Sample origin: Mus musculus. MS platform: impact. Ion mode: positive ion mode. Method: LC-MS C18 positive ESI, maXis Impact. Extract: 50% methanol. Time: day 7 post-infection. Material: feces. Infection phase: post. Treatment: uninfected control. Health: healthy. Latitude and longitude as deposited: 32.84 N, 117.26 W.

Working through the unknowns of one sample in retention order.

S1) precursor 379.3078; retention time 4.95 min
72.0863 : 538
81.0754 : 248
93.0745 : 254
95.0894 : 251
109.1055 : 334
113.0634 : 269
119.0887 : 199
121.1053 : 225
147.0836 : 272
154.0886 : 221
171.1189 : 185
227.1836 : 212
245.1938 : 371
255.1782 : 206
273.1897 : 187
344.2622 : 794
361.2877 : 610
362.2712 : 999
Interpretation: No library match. No formula scored well.

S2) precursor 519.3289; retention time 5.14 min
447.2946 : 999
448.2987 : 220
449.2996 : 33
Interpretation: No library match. Candidate ion formulas, none certain: C25H47N2O9+ (87% of fragment height).

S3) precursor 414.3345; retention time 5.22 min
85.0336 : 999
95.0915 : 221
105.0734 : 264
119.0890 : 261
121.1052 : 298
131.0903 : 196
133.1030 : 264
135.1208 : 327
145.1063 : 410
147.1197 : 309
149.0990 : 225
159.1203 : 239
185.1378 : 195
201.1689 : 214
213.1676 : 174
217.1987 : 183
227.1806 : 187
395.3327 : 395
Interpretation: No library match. No formula scored well.

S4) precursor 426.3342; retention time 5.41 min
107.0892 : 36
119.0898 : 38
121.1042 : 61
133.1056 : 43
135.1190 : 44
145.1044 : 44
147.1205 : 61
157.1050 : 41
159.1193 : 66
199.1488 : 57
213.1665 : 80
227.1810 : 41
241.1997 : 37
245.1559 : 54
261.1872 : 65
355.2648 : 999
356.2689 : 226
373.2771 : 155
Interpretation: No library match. Candidate ion formulas, none certain: C23H44N3O4+ (58% of fragment height).

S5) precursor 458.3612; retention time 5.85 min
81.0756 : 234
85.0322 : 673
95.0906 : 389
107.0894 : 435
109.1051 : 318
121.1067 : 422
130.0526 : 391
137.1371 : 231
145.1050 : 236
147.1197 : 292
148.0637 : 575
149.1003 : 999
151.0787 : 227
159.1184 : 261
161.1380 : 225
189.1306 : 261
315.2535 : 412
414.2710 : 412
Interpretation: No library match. No formula scored well.

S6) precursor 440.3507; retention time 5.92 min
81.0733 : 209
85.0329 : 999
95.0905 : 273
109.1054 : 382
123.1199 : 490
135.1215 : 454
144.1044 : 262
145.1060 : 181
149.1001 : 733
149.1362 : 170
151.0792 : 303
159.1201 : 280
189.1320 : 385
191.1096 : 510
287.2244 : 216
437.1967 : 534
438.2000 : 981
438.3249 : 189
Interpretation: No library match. No formula scored well.

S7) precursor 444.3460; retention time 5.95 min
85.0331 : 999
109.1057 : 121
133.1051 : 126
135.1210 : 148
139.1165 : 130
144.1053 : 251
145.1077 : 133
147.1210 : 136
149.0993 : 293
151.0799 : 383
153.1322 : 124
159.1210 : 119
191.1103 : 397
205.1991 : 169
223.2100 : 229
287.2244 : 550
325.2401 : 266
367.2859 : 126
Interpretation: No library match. No formula scored well.

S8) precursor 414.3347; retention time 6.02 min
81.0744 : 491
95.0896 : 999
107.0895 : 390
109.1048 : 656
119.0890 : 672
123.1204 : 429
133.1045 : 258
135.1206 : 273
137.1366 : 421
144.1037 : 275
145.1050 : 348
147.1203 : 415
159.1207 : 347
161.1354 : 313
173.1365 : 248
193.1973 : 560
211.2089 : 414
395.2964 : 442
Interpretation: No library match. No formula scored well.

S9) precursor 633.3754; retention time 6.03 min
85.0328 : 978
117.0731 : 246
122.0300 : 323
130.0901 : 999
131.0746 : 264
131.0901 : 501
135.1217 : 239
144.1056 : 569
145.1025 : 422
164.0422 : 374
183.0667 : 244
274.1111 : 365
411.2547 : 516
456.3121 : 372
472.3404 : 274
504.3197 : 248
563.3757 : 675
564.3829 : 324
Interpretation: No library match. No formula scored well.

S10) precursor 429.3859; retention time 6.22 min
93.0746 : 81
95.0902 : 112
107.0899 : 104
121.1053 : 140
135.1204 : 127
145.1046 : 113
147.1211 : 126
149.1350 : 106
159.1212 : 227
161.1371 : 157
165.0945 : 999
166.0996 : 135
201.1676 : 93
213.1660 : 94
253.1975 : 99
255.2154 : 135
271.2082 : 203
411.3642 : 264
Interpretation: Tentative composition C28H49N2O+. Some main peaks are unassigned, so the spectrum may be mixed.

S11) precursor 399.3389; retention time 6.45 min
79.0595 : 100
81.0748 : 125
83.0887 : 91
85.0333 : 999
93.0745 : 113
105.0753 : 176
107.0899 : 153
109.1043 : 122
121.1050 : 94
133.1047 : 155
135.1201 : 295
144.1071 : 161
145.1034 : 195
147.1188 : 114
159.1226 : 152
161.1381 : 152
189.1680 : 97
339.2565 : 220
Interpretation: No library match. No formula scored well.

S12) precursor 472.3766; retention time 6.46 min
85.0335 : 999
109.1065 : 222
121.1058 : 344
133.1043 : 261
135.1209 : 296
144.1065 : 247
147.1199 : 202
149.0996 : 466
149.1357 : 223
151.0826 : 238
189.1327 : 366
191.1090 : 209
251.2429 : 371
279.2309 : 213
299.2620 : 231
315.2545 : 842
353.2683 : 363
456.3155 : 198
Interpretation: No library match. No formula scored well.

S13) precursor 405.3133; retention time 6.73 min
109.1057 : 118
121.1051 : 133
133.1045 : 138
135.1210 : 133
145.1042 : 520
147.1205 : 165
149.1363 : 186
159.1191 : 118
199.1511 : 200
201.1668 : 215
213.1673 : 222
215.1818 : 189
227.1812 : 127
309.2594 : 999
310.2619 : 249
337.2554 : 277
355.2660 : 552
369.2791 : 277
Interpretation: Tentative composition C27H42NaO+. This ion alone may not settle the call. Some main peaks are unassigned, so the spectrum may be mixed.

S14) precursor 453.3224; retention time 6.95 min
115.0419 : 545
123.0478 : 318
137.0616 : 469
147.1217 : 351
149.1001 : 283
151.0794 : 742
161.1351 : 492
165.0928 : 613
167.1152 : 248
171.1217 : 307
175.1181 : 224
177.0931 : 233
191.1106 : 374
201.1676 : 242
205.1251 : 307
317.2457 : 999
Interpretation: Tentative composition C24H46NaO6+. A better scan would help confirm this.

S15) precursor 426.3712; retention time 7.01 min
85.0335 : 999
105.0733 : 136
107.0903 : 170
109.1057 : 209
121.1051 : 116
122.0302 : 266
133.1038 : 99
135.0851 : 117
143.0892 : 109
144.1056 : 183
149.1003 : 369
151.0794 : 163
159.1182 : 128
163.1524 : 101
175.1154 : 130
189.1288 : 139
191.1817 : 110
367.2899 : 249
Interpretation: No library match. No formula scored well.

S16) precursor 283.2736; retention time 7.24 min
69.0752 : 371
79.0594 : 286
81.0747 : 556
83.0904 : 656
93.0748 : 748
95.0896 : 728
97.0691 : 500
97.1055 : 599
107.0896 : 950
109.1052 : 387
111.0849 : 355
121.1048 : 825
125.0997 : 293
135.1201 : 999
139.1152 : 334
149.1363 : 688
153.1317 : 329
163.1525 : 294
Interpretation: Tentative composition C17H35N2O+. This spectrum alone may not be enough to confirm it. Some main peaks are unassigned, so the spectrum may be mixed.

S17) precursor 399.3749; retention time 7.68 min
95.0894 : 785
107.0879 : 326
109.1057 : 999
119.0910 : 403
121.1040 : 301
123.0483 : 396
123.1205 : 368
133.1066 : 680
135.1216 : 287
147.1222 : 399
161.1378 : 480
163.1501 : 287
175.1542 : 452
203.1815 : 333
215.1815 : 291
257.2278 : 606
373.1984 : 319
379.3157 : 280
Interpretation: Tentative composition C27H47N2+. A better scan would help confirm this.

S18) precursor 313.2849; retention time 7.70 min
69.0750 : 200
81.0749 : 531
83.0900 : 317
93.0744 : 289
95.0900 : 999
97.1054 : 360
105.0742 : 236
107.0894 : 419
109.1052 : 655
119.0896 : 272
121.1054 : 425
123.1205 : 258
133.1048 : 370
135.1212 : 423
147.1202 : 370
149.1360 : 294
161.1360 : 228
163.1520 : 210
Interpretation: Tentative composition C18H37N2O2+. A better scan would help confirm this. Some main peaks are unassigned, so the spectrum may be mixed.

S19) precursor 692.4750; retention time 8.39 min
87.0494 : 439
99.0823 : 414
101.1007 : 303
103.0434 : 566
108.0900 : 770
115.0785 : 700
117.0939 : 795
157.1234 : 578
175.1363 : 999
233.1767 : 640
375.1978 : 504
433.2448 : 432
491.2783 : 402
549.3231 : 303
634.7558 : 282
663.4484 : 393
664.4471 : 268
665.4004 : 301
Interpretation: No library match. No formula scored well. Precursor loses C2H4 to 664.4471.

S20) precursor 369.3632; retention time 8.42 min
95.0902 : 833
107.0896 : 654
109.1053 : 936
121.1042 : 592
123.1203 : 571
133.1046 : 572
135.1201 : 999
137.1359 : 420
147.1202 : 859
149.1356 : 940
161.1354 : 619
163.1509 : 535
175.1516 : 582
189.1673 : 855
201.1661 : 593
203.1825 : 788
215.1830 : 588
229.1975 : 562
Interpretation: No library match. No formula scored well.

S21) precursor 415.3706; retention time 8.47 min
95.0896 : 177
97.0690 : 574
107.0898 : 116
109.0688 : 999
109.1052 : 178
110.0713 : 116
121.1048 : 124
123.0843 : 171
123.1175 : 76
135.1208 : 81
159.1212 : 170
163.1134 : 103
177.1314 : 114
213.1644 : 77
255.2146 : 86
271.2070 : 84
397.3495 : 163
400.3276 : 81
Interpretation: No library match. No formula scored well.

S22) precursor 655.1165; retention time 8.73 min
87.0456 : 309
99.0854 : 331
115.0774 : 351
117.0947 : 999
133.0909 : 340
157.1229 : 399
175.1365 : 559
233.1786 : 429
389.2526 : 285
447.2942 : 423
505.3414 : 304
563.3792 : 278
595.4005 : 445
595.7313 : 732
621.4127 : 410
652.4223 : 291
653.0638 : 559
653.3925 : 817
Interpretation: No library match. No formula scored well.

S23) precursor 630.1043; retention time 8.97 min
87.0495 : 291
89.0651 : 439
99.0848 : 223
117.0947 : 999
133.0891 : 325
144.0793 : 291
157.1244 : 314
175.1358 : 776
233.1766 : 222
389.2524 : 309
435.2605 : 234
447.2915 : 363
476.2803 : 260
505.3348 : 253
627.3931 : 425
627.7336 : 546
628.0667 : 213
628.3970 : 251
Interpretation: Reads as siloxane background ion. A better scan would help confirm this. (p = 0.92)

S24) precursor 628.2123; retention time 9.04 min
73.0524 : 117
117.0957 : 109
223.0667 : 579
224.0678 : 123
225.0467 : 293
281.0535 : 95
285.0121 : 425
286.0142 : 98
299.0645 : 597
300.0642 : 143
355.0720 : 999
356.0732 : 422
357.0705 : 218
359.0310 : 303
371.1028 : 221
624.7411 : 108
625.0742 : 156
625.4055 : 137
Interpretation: Reads as siloxane background ion. (p = 0.95)

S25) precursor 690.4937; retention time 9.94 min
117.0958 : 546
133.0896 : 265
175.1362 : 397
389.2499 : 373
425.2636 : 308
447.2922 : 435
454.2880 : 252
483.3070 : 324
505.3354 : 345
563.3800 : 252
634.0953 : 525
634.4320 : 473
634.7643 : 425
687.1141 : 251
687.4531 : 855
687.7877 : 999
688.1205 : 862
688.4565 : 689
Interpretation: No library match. No formula scored well. Precursor loses C4H8 to 634.4320.
